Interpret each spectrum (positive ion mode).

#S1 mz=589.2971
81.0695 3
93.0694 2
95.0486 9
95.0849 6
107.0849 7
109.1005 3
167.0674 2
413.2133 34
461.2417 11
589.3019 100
Low-mass fragments fit 109.1005 C8H13+, 107.0849 C8H11+, 95.0849 C7H11+, 95.0486 C6H7O+, 93.0694 C7H9+, 81.0695 C6H9+. RT = 599 s

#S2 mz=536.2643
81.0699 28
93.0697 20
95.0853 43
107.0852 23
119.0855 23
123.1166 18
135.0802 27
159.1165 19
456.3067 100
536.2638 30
Precursor loses SO3 to 456.3067. Low-mass fragments fit 159.1165 C12H15+, 135.0802 C9H11O+, 123.1166 C9H15+, 119.0855 C9H11+, 107.0852 C8H11+, 95.0853 C7H11+, 93.0697 C7H9+, 81.0699 C6H9+. Formula candidates: C26H43NNaO7S+ 0.29. RT = 602 s

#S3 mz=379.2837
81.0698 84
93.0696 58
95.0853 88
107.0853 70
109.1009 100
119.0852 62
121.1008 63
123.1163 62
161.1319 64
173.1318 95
Tentatively Trimoprostil, CCCCC(C)(C)C(O)C=CC1C(C)CC(=O)C1CC=CCCCC(=O)O or a related isomer (C23H38O4, [M+H]+). RT = 605 s.
Peaks: 81.0698: C6H9+ | 93.0696: C7H9+ | 95.0853: C7H11+ | 107.0853: C8H11+ | 109.1009: C8H13+ | 119.0852: C9H11+ | 123.1163: C9H15+ | 161.1319: C12H17+ | 173.1318: C13H17+
Chance of each structure for C23H38O4 [M+H]+: Meteneprost, C=C1CC(O)C(C=CC(O)C(C)(C)CCCC)C1CC=CCCCC(=O)O (0.30) | Trimoprostil, CCCCC(C)(C)C(O)C=CC1C(C)CC(=O)C1CC=CCCCC(=O)O (0.17) | CC=C(C)C(O)C(C)C=C(C)C(O)C(C)C=C(C)C(O)C(C)C=C(C)C=O (0.16) | not listed (0.37)

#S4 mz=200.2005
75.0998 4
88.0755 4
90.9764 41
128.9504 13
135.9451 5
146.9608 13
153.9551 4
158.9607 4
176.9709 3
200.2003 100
Composition C12H26NO+; not identified further. A better scan would help confirm this. RT = 605 s

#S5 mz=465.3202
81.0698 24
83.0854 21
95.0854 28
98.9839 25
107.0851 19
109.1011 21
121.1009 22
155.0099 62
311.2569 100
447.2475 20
Composition C27H45O6+; not identified further. A better scan would help confirm this. RT = 610 s.
Peaks: 81.0698: C6H9+ | 83.0854: C6H11+ | 95.0854: C7H11+ | 107.0851: C8H11+ | 109.1011: C8H13+ | 311.2569: C19H35O3+ (loss of C8H10O3)

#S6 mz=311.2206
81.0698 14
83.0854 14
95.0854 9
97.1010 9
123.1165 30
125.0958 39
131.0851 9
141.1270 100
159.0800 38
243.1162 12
Best ion formula, uncertain: C18H31O4+. RT = 611 s.
Peaks: 81.0698: C6H9+ | 83.0854: C6H11+ | 95.0854: C7H11+ | 97.1010: C7H13+ | 123.1165: C9H15+ (loss of C9H16O4) | 125.0958: C8H13O+ (loss of C10H18O3) | 131.0851: C10H11+ (loss of C8H20O4) | 141.1270: C9H17O+ (loss of C9H14O3) | 159.0800: C11H11O+ (loss of C7H20O3)

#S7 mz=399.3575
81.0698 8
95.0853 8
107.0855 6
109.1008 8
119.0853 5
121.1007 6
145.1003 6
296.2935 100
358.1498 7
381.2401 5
Formula candidates: C23H47N2O3+ 0.67. If right, neutral C23H46N2O3, [M+H]+. Assuming C23H47N2O3+: assigned ions: 296.2935 C19H38NO+, 119.0853 C9H11+, 109.1008 C8H13+, 107.0855 C8H11+, 95.0853 C7H11+, 81.0698 C6H9+. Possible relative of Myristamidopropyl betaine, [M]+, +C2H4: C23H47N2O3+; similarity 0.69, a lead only. RT = 613 s

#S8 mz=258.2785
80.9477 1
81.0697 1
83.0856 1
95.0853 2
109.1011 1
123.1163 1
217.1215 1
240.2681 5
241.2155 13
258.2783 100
Precursor loses H2O to 240.2681. RT = 615 s

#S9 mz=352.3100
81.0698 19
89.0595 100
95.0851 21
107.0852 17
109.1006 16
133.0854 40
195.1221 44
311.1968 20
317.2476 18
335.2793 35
Low-mass fragments fit 109.1006 C8H13+, 107.0852 C8H11+, 95.0851 C7H11+, 89.0595 C4H9O2+, 81.0698 C6H9+. Possible markers: 89.0595 (polyethylene glycol unit). RT = 621 s

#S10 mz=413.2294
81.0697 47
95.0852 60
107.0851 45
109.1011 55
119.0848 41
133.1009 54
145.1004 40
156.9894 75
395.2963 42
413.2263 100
Low-mass fragments fit 119.0848 C9H11+, 109.1011 C8H13+, 107.0851 C8H11+, 95.0852 C7H11+, 81.0697 C6H9+. Formula candidates: C18H38O8P+ 0.23. RT = 623 s

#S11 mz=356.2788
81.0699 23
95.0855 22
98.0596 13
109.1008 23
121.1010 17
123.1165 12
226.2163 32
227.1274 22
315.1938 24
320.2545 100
Composition C20H38NO4+; not identified further. RT = 626 s.
Peaks: 81.0699: C6H9+ | 95.0855: C7H11+ | 98.0596: C5H8NO+ | 109.1008: C8H13+ | 123.1165: C9H15+ | 226.2163: C14H28NO+ (loss of C6H10O3) | 227.1274: C12H19O4+ (loss of C8H19N)

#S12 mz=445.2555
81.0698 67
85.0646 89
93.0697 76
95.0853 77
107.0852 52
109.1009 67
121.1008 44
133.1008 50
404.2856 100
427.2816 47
Low-mass fragments fit 109.1009 C8H13+, 107.0852 C8H11+, 95.0853 C7H11+, 93.0697 C7H9+, 85.0646 C5H9O+, 81.0698 C6H9+. RT = 626 s

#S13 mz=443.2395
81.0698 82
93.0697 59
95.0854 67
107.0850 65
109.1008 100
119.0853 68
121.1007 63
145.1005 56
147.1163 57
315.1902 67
Formula candidates: C19H40O9P+ 0.63. If right, neutral C19H39O9P, [M+H]+. Assuming C19H40O9P+: fragments: 147.1163 C11H15+, 119.0853 C9H11+, 109.1008 C8H13+, 107.0850 C8H11+, 95.0854 C7H11+, 93.0697 C7H9+, 81.0698 C6H9+. RT = 629 s

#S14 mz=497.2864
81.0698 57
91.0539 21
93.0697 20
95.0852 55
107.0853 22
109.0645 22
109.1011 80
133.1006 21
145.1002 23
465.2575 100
Ion C28H42NaO6+, likely [M+Na]+ of C28H42O6; structure open. RT = 631 s.
Peaks: 81.0698: C6H9+ | 91.0539: C7H7+ | 93.0697: C7H9+ | 95.0852: C7H11+ | 107.0853: C8H11+ | 109.0645: C7H9O+ | 109.1011: C8H13+

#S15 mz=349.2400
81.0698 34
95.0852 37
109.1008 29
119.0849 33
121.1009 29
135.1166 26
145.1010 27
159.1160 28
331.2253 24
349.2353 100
Formula candidates: C18H37O4S+ 0.84. If right, neutral C18H36O4S, [M+H]+. Assuming C18H37O4S+: main product ions: 159.1160 C12H15+, 135.1166 C10H15+, 119.0849 C9H11+, 109.1008 C8H13+, 95.0852 C7H11+, 81.0698 C6H9+. RT = 632 s

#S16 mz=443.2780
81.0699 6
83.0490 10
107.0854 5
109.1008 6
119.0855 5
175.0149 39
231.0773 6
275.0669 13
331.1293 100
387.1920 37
Best ion formula, uncertain: C27H39O5+. Some main peaks are unassigned, so the spectrum may be mixed. RT = 632 s

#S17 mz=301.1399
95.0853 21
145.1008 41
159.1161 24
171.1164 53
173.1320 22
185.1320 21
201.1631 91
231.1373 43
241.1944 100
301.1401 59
Ion C16H22NaO4+, likely [M+Na]+ of C16H22O4; structure open. A better scan would help confirm this. RT = 633 s.
Peaks: 95.0853: C7H11+ | 159.1161: C12H15+ (loss of C4H7NaO4) | 171.1164: C13H15+ (loss of C3H7NaO4) | 173.1320: C13H17+ (loss of C3H5NaO4) | 185.1320: C14H17+ (loss of C2H5NaO4) | 231.1373: C15H19O2+ (loss of CH3NaO2) | 301.1401: C16H22NaO4+ (precursor)

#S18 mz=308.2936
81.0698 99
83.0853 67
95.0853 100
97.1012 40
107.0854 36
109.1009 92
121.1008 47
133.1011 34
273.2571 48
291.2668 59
Ion C20H38NO+, likely [M+H]+ of C20H37NO; structure open. RT = 633 s.
Peaks: 81.0698: C6H9+ | 83.0853: C6H11+ | 95.0853: C7H11+ | 97.1012: C7H13+ | 107.0854: C8H11+ | 109.1009: C8H13+ (loss of C12H25NO) | 273.2571: C20H33+ (loss of H2O + NH3) | 291.2668: C20H35O+ (loss of NH3)

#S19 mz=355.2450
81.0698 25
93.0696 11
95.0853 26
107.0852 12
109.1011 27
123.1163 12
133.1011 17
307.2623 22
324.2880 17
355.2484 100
Low-mass fragments fit 123.1163 C9H15+, 109.1011 C8H13+, 107.0852 C8H11+, 95.0853 C7H11+, 93.0696 C7H9+, 81.0698 C6H9+. RT = 638 s

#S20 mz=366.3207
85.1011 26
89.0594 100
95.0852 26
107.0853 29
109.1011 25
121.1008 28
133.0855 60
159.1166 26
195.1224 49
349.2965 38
Best ion formula, uncertain: C19H44NO5+. RT = 639 s.
Peaks: 85.1011: C6H13+ | 95.0852: C7H11+ | 107.0853: C8H11+ | 109.1011: C8H13+ | 159.1166: C12H15+ | 195.1224: C8H19O5+ (loss of C11H25N)

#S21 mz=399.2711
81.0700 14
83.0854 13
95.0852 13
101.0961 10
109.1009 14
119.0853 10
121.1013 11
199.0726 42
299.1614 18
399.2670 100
Low-mass fragments fit 119.0853 C9H11+, 109.1009 C8H13+, 101.0961 C6H13O+, 95.0852 C7H11+, 83.0854 C6H11+, 81.0700 C6H9+. RT = 644 s

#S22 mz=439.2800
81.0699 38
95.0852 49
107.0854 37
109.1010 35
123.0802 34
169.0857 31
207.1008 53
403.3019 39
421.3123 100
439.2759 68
Low-mass fragments fit 169.0857 C9H13O3+, 123.0802 C8H11O+, 109.1010 C8H13+, 107.0854 C8H11+, 95.0852 C7H11+, 81.0699 C6H9+. RT = 646 s

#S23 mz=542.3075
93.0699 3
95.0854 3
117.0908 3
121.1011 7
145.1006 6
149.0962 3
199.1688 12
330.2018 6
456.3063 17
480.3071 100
Best ion formula, uncertain: C29H45NNaO7+. RT = 648 s.
Peaks: 199.1688: C12H23O2+ | 456.3063: C26H43NNaO4+ (loss of C3H2O3) | 480.3071: C28H43NNaO4+ (loss of CH2O3)

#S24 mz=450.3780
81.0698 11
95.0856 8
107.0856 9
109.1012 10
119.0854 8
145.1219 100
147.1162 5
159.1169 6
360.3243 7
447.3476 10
Best ion formula, uncertain: C24H52NO6+. This ion alone may not settle the call. RT = 649 s.
Peaks: 81.0698: C6H9+ | 95.0856: C7H11+ | 107.0856: C8H11+ | 109.1012: C8H13+ | 119.0854: C9H11+ | 145.1219: C8H17O2+ | 147.1162: C11H15+ | 159.1169: C12H15+ | 360.3243: C24H42NO+ (loss of H10O5)

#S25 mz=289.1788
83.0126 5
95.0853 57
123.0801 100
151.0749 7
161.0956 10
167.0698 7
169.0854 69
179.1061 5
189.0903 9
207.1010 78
Best ion formula, uncertain: C18H25O3+. RT = 652 s.
Peaks: 83.0126: C4H3O2+ | 95.0853: C7H11+ (loss of C11H14O3) | 123.0801: C8H11O+ (loss of C10H14O2) | 151.0749: C9H11O2+ (loss of C9H14O) | 161.0956: C11H13O+ (loss of C7H12O2) | 167.0698: C9H11O3+ (loss of C9H14) | 169.0854: C9H13O3+ (loss of C9H12) | 179.1061: C11H15O2+ (loss of C7H10O) | 189.0903: C12H13O2+ (loss of C6H12O) | 207.1010: C12H15O3+ (loss of C6H10)

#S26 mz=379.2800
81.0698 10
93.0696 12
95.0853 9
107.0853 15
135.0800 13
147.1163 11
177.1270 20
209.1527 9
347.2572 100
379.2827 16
Low-mass fragments fit 147.1163 C11H15+, 135.0800 C9H11O+, 107.0853 C8H11+, 95.0853 C7H11+, 93.0696 C7H9+, 81.0698 C6H9+. RT = 654 s

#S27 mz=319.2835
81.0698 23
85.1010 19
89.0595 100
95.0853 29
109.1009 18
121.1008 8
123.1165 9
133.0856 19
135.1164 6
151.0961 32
Tentatively Triethylene Glycol Monododecyl Ether, CCCCCCCCCCCCOCCOCCOCCO or a related isomer (C18H38O4, [M+H]+). RT = 654 s.
Peaks: 81.0698: C6H9+ | 85.1010: C6H13+ | 95.0853: C7H11+ | 109.1009: C8H13+ | 123.1165: C9H15+ (loss of C9H24O4) | 135.1164: C10H15+ (loss of C8H24O4) | 151.0961: C6H15O4+ (loss of C12H24)
Chance of each structure for C18H38O4 [M+H]+: Triethylene Glycol Monododecyl Ether, CCCCCCCCCCCCOCCOCCOCCO (0.21) | not listed (0.79)

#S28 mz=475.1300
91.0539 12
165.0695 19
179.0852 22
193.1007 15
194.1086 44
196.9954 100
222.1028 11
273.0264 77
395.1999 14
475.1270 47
Low-mass fragments fit 91.0539 C7H7+. RT = 654 s

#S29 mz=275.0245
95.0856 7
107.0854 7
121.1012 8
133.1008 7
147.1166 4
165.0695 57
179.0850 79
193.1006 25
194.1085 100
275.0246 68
No annotation. RT = 656 s

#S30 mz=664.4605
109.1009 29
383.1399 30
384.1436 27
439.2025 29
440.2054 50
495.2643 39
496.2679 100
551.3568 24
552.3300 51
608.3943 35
Low-mass fragments fit 109.1009 C8H13+. RT = 661 s

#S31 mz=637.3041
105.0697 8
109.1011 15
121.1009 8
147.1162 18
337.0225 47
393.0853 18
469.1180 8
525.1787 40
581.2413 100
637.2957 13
Tentatively CC(C)(C)c1ccc(OP2(=O)OCC3(CO2)COP(=O)(Oc2ccc(C(C)(C)C)cc2C(C)(C)C)OC3)c(C(C)(C)C)c1 (C33H50O8P2, [M+H]+). RT = 663 s.
Peaks: 105.0697: C8H9+ | 109.1011: C8H13+ | 147.1162: C11H15+ | 337.0225: C11H15O8P2+ | 393.0853: C15H23O8P2+ | 469.1180: C21H27O8P2+ (loss of C12H24) | 525.1787: C25H35O8P2+ (loss of C8H16) | 581.2413: C29H43O8P2+ (loss of C4H8)
Chance of each structure for C33H50O8P2 [M+H]+: CC(C)(C)c1ccc(OP2(=O)OCC3(CO2)COP(=O)(Oc2ccc(C(C)(C)C)cc2C(C)(C)C)OC3)c(C(C)(C)C)c1 (0.61) | not listed (0.39)

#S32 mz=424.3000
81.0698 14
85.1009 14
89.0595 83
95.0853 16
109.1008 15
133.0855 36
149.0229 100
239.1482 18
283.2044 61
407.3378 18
Low-mass fragments fit 109.1008 C8H13+, 95.0853 C7H11+, 89.0595 C4H9O2+, 85.1009 C6H13+, 81.0698 C6H9+. Possible markers: 89.0595 (polyethylene glycol unit). RT = 663 s

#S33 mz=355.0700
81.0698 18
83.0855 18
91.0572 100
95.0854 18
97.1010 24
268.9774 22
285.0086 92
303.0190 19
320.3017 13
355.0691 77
Low-mass fragments fit 97.1010 C7H13+, 95.0854 C7H11+, 83.0855 C6H11+, 81.0698 C6H9+. RT = 670 s

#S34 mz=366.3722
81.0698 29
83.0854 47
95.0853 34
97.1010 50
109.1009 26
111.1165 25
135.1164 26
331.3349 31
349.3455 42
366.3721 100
Ion C24H48NO+, likely [M+H]+ of C24H47NO; structure open. Likely class: Fatty Acyls. RT = 671 s.
Peaks: 81.0698: C6H9+ | 83.0854: C6H11+ | 95.0853: C7H11+ | 97.1010: C7H13+ | 109.1009: C8H13+ | 111.1165: C8H15+ | 135.1164: C10H15+ | 331.3349: C24H43+ (loss of H2O + NH3) | 349.3455: C24H45O+ (loss of NH3) | 366.3721: C24H48NO+ (precursor)
